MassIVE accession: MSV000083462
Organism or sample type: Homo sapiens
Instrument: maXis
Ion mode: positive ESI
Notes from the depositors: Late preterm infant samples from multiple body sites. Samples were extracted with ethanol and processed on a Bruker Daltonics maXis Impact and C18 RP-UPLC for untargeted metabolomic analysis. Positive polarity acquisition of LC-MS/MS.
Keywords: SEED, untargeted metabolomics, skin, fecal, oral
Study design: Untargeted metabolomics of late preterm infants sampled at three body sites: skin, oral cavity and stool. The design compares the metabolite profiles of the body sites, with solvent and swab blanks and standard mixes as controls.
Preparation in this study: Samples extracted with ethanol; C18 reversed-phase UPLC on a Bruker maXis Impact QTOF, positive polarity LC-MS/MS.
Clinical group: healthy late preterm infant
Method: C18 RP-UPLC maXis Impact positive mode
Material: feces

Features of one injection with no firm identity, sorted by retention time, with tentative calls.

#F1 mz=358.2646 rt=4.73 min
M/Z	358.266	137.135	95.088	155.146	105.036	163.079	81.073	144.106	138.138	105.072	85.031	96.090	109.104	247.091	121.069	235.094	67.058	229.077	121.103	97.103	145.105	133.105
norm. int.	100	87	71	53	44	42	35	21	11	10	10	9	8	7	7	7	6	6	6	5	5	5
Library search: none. No confident formula. Fragments with one fitting formula: 137.135 C10H17+, 121.103 C9H13+, 97.103 C7H13+.

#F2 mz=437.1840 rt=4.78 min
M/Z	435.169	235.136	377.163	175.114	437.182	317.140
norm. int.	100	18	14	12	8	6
Tentative composition C20H30NaO9+. This scan alone may not settle the call. Some main peaks are unassigned, so the spectrum may be mixed.

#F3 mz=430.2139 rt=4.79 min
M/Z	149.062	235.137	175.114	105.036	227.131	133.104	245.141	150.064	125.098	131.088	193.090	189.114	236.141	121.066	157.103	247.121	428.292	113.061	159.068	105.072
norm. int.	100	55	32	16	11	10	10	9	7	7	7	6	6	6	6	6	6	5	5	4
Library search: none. No confident formula. Losses from the precursor: C8H13NO5 to 227.131. Fragments with one fitting formula: 125.098 C8H13O+.

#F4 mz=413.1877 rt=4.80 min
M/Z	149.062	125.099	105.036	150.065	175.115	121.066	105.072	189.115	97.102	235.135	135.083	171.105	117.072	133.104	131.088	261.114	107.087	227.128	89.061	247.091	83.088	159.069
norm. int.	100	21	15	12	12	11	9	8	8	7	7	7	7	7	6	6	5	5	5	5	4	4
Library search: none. No confident formula. Fragments with one fitting formula: 107.087 C8H11+, 97.102 C7H13+.

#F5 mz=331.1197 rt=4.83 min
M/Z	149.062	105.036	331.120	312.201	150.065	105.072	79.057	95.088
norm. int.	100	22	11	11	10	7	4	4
label	C9H9O2+	C7H5O+	C18H19O6+ (precursor)	-	-	-	-	-
Likely formula C18H18O6 ([M+H]+, ion C18H19O6+). Likely class: Benzene and substituted derivatives. Confidence 0.88.
Candidates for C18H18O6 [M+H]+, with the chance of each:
  O=C(OCCOOCCOC(=O)c1ccccc1)c1ccccc1 (in silico), p=0.11
  O=C(OCCOCCOC(=O)c1ccccc1O)c1ccccc1 (in silico), p=0.04
  not listed, p=0.85

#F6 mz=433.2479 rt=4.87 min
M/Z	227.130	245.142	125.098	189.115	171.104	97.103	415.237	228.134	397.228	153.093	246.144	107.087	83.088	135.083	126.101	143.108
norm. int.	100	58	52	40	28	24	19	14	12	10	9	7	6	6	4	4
Reads as magnesium adduct ion (MgC18H39N3O5S+). Confidence 0.54.

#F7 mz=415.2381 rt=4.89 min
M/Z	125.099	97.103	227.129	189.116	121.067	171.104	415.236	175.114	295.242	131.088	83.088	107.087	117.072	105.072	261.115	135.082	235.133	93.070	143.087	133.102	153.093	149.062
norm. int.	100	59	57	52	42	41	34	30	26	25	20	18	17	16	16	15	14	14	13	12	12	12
label	-	C7H13+	C12H19O4+	-	-	C9H15O3+	C21H35O8+ (precursor)	C12H15O+	-	-	-	C8H11+	C9H9+	-	-	C9H11O+	C14H19O3+	C7H9+	C11H11+	C10H13+	C9H13O2+	-
Tentative composition C21H35O8+. Confidence 0.67.

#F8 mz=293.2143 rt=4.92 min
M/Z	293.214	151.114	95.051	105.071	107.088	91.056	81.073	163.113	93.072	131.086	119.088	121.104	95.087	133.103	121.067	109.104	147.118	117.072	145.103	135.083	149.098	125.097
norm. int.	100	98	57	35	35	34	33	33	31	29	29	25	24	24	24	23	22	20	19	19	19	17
label	C18H29O3+ (precursor)	-	-	C8H9+	C8H11+	C7H7+	-	C11H15O+	-	C10H11+	-	-	C7H11+	C10H13+	C8H9O+	-	C11H15+	C9H9+	C11H13+	-	C10H13O+	C8H13O+
Tentative composition C18H29O3+. Confidence 0.82.

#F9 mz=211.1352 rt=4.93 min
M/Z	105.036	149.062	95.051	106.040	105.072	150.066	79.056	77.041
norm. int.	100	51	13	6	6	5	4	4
label	C7H5O+	C9H9O2+ loss of C3H10O	C6H7O+	-	C8H9+	-	C6H7+	-
Likely formula C12H18O3 ([M+H]+, ion C12H19O3+). Confidence 0.85.

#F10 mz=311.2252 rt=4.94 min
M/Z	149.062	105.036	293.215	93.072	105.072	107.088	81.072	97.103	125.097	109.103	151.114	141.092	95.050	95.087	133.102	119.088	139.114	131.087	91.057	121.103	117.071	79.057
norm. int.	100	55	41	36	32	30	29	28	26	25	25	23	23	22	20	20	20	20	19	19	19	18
label	-	-	C18H29O3+ loss of H2O	C7H9+	-	-	-	C7H13+	C8H13O+	C8H13+	-	C8H13O2+	C6H7O+	C7H11+	C10H13+	-	-	C10H11+	-	-	C9H9+	-
Composition C18H31O4+; not identified further. This scan alone may not settle the call. Confidence 0.97.

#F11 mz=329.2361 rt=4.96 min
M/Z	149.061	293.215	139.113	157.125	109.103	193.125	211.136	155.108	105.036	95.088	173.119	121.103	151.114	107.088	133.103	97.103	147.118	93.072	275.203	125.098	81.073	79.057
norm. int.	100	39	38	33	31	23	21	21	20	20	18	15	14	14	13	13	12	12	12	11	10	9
label	C9H9O2+	C18H29O3+ loss of 2 H2O	C9H15O+	-	C8H13+	-	-	C9H15O2+	-	-	C9H17O3+	C9H13+	-	-	C10H13+	C7H13+	C11H15+	-	C18H27O2+ loss of 3 H2O	C8H13O+	-	-
Tentatively the lipid FA 18:2;O3 (C18H32O5, [M+H]+). Confidence 0.57.

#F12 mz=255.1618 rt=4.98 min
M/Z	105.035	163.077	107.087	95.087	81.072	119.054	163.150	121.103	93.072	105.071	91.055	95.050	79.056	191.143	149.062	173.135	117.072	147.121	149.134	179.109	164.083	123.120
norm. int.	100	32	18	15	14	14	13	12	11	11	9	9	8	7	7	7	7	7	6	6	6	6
label	C7H5O+	-	C8H11+	C7H11+	-	-	C12H19+ loss of C2H4O4	C9H13+	-	C8H9+	C7H7+	C6H7O+	-	C13H19O+ loss of CH2O2 + H2O	-	-	-	-	C11H17+	C11H15O2+ loss of C3H8O2	-	-
Tentative composition C14H23O4+. The call may need more than this one scan. Confidence 0.54.

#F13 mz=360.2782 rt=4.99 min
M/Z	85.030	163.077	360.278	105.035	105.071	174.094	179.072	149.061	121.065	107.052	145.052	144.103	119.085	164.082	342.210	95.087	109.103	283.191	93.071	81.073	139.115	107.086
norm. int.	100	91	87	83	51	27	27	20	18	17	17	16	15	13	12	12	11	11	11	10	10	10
label	C4H5O2+	C10H11O2+	C19H38NO5+ (precursor)	C7H5O+	C8H9+	C11H12NO+	C10H11O3+	C9H9O2+	C8H9O+	-	-	C7H14NO2+	C9H11+	-	-	C7H11+	-	C16H27O4+ loss of C3H11NO	C7H9+	-	-	C8H11+
Likely formula C19H37NO5 ([M+H]+, ion C19H38NO5+). This scan alone may not settle the call. Confidence 0.81.

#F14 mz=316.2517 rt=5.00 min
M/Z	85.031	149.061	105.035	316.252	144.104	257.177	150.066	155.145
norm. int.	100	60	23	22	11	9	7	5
Composition C17H34NO4+; not identified further.

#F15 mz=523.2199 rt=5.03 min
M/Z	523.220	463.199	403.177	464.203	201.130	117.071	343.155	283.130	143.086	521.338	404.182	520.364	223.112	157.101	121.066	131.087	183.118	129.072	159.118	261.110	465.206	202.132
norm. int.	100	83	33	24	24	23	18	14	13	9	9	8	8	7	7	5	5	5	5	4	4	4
label	C24H36NaO11+ (precursor)	-	-	-	C14H17O+	C9H9+	C18H24NaO5+	C16H20NaO3+	C11H11+	-	-	-	-	C12H13+	C8H9O+	C10H11+	C14H15+	C10H9+	C12H15+	-	-	-
Tentative composition C24H36NaO11+. This scan alone may not settle the call. Confidence 0.77.

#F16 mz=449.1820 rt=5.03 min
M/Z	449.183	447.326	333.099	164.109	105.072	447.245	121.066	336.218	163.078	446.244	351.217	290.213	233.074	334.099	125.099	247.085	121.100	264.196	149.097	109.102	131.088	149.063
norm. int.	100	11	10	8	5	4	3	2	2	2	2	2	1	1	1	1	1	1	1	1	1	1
Tentative composition C21H30NaO9+. This scan alone may not settle the call.

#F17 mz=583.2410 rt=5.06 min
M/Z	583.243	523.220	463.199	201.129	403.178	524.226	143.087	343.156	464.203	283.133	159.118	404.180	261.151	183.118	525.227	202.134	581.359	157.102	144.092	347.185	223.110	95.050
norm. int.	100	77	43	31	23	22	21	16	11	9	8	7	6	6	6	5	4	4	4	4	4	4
label	C26H40NaO13+ (precursor)	-	-	C14H17O+	C20H28NaO7+	-	C11H11+	C18H24NaO5+	-	-	C12H15+	-	C16H21O3+	C14H15+	-	-	-	C12H13+	-	-	-	C6H7O+
Tentative composition C26H40NaO13+. This scan alone may not settle the call. Confidence 0.76.

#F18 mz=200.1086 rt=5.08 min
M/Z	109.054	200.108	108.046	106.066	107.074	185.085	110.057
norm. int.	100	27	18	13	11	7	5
label	-	C13H14NO+ (precursor)	C6H6NO+ loss of C7H8	C7H8N+ loss of C6H6O	-	-	-
[M+H]+ of C13H13NO; a weak lead is 3-(4-methylanilino)phenol, Cc1ccc(Nc2cccc(O)c2)cc1 or something close to it. Likely class: Benzene and substituted derivatives. Confidence 0.51.

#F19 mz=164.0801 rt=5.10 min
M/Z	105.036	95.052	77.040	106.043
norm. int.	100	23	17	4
Tentative composition C10H11O2+. What was isolated is the M+1 isotope of that ion.

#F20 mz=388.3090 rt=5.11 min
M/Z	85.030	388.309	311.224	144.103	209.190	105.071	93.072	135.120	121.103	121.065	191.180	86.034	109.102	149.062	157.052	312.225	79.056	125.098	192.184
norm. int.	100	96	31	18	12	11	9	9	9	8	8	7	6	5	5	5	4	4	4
label	C4H5O2+	C21H42NO5+ (precursor)	C18H31O4+ loss of C3H11NO	C7H14NO2+	C14H25O+	C8H9+	-	-	C9H13+	C8H9O+	C14H23+	-	C8H13+	C9H9O2+	C7H9O4+	-	C6H7+	C8H13O+	-
Tentatively the lipid CAR 14:0;O (C21H41NO5, [M+H]+). Confidence 0.80.

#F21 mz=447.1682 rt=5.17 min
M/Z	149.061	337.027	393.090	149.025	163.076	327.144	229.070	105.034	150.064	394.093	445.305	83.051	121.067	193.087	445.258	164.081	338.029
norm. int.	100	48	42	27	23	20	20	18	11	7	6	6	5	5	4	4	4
label	C9H9O2+	-	-	C8H5O3+	C10H11O2+	C16H23O7+	C10H13O6+	C7H5O+	-	-	-	-	C8H9O+	C11H13O3+	-	-	-
Tentative composition C23H27O9+. Confidence 0.61.
Candidates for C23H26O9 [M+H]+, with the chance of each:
  O=C(OCCOCCOCCOCCOC(=O)c1ccccc1C(=O)O)c1ccccc1 (in silico), p=0.15
  not listed, p=0.85

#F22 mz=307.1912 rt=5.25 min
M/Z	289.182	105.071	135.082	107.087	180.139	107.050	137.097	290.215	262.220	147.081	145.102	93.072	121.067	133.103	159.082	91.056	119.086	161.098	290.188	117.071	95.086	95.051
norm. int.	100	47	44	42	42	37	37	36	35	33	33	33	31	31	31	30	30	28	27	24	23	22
label	C18H25O3+ loss of H2O	C8H9+	C9H11O+	C8H11+	-	C7H7O+	C9H13O+	-	-	C10H11O+	C11H13+	C7H9+	C8H9O+	C10H13+	C11H11O+	C7H7+	C9H11+	-	-	C9H9+	C7H11+	C6H7O+
Tentatively the lipid FA 18:5;O2 (C18H26O4, [M+H]+). Confidence 0.63.
